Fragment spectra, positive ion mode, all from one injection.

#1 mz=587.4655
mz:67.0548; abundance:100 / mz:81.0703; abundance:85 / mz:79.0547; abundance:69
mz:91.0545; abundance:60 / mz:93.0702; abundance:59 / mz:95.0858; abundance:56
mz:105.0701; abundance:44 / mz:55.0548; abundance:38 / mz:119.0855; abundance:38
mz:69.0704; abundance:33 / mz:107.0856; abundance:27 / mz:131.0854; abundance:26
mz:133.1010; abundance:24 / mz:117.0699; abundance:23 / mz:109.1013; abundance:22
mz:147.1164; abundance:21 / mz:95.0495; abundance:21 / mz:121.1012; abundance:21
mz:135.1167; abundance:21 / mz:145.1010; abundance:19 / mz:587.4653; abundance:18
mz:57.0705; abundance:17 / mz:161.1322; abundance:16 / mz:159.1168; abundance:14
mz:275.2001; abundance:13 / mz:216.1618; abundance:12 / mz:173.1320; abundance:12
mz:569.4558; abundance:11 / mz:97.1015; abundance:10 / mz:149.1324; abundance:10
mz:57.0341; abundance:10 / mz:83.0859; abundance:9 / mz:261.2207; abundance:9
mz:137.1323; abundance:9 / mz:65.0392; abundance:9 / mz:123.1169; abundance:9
Ion formula probably C37H63O5+. Eluted at 803 s.

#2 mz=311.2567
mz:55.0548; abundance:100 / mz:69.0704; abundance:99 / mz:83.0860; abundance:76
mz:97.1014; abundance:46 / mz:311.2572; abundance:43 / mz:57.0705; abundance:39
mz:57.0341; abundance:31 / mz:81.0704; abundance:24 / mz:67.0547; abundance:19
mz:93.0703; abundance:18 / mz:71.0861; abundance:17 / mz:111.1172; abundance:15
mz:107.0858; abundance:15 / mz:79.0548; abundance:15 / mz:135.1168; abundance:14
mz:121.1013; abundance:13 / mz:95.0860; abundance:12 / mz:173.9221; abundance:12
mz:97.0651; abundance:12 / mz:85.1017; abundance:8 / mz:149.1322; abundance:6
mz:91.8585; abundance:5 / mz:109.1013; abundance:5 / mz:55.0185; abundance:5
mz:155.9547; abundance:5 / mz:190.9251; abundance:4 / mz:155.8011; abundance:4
Tentatively the lipid MG 16:1 (C19H36O4, [M+H-H2O]+). Eluted at 795 s.

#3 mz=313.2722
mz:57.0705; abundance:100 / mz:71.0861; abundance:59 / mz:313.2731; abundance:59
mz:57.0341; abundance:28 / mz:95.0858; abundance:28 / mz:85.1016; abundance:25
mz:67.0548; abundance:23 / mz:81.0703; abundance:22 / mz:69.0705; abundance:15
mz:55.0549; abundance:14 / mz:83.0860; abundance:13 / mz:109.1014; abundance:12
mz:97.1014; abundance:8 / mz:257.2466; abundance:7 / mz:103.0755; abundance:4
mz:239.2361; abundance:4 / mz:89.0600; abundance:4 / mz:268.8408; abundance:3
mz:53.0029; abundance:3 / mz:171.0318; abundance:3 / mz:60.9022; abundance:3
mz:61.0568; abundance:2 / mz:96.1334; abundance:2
Likely the lipid MG 16:0 (C19H38O4, [M+H-H2O]+). Eluted at 792 s.

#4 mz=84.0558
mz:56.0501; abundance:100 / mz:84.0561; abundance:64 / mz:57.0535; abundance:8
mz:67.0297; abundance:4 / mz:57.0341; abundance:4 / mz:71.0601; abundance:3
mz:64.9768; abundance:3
Ion formula probably C3H6N3+. This scan alone may not settle the call. Eluted at 793 s.

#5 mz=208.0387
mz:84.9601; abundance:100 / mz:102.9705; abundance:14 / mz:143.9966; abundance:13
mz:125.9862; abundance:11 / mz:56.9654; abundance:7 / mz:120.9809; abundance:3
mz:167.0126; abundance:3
Reads as inorganic or metal-containing ion. Eluted at 790 s.

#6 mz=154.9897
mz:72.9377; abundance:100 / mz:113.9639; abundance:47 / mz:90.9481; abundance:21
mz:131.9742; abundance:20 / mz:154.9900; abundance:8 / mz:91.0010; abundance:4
Reads as inorganic or metal-containing ion. Eluted at 795 s.

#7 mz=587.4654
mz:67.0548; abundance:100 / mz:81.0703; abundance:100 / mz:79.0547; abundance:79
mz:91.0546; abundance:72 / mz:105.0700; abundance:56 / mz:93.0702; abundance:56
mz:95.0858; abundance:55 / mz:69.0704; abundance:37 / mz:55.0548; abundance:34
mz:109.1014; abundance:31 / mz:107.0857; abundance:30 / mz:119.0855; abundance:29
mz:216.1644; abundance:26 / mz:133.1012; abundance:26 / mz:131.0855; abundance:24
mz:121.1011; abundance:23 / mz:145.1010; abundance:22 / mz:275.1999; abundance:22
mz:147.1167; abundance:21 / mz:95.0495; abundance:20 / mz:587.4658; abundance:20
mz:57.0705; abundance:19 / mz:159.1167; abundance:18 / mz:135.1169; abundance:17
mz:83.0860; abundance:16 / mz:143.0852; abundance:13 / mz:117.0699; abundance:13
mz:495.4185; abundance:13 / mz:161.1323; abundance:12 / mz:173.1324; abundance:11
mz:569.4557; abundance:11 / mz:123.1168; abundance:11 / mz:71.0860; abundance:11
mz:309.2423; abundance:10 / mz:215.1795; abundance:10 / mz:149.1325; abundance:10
Ion formula probably C37H63O5+. Eluted at 791 s.

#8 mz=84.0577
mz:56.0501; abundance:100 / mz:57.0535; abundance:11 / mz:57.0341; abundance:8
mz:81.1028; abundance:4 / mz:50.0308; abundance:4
Small ions: 57.0341 C3H5O+, 56.0501 C3H6N+. No formula scored well. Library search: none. Eluted at 795 s.

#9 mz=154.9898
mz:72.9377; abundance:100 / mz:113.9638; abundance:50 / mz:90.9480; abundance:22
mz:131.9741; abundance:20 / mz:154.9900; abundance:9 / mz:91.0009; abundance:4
Reads as inorganic or metal-containing ion. Eluted at 807 s.

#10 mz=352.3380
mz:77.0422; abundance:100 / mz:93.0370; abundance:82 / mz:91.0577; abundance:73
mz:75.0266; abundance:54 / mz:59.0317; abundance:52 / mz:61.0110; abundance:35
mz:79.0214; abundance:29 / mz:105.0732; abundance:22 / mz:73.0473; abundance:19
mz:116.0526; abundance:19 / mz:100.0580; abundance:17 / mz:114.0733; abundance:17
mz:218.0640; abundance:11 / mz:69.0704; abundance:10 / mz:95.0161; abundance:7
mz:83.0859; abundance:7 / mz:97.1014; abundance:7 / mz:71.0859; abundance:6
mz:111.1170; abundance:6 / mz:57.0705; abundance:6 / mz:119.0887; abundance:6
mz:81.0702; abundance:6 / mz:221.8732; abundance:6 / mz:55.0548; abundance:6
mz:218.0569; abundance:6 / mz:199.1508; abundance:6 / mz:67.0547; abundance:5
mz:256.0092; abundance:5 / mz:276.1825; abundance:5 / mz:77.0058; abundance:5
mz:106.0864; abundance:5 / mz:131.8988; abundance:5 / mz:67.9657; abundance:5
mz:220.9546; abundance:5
Small ions: 111.1170 C8H15+, 97.1014 C7H13+, 83.0859 C6H11+, 81.0702 C6H9+, 71.0859 C5H11+, 69.0704 C5H9+, 57.0705 C4H9+, 55.0548 C4H7+. No formula scored well. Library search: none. Eluted at 800 s.

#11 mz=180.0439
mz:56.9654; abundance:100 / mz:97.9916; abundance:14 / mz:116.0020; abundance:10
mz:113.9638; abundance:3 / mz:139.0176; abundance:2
Reads as calcium adduct ion (CaC6H10N3O+). Eluted at 802 s.

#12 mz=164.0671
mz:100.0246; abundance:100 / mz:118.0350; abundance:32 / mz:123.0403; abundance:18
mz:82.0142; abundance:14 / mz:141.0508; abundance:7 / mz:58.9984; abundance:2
Reads as magnesium adduct ion (MgC6H10N3O+). Eluted at 790 s.

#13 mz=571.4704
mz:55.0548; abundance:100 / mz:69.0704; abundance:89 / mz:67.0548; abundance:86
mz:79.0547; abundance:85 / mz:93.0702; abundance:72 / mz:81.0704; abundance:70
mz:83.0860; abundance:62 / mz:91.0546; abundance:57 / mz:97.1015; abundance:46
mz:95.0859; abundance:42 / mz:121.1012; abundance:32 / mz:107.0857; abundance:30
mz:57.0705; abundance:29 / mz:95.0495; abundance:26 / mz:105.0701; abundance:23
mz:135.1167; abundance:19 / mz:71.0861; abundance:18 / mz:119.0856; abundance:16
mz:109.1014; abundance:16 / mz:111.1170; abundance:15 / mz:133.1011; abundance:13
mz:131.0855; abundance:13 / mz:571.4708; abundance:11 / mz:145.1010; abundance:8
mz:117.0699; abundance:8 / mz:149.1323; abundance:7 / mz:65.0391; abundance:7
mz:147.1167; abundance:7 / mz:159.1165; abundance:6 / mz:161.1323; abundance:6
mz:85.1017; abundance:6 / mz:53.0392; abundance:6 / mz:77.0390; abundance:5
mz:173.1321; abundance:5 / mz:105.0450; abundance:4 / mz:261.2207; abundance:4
Ion formula probably C37H63O4+. Eluted at 806 s.

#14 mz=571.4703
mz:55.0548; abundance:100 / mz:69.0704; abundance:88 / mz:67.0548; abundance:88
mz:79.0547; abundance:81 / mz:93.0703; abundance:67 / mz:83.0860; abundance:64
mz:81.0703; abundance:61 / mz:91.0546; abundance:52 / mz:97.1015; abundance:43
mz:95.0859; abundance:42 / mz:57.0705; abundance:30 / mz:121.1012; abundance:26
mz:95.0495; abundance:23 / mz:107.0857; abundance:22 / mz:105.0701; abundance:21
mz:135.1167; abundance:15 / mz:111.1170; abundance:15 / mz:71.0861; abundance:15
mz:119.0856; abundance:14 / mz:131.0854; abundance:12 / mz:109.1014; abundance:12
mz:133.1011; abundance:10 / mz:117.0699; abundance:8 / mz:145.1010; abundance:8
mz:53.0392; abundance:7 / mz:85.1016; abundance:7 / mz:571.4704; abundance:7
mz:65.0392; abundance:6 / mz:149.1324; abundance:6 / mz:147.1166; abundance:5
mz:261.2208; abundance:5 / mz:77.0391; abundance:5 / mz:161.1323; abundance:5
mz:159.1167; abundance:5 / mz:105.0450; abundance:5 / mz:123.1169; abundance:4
Ion formula probably C37H63O4+. Eluted at 795 s.

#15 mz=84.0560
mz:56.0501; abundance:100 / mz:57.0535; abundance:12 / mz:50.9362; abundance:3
Likely formula C3H5N3 ([M+H]+, ion C3H6N3+). Eluted at 804 s.

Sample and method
Source: Arabidopsis thaliana
Mass spectrometer: Q Exactive
Run details: method: C18 reverse phase, positive ESI, Q Exactive; treatment: wounding; genotype: wild type (Col); extract: methanol-water (1:1); setting: far-red enriched light; material: leaves; time: 6 h after wounding
Data set: Athaliana WT mutant 0-6h positive mode
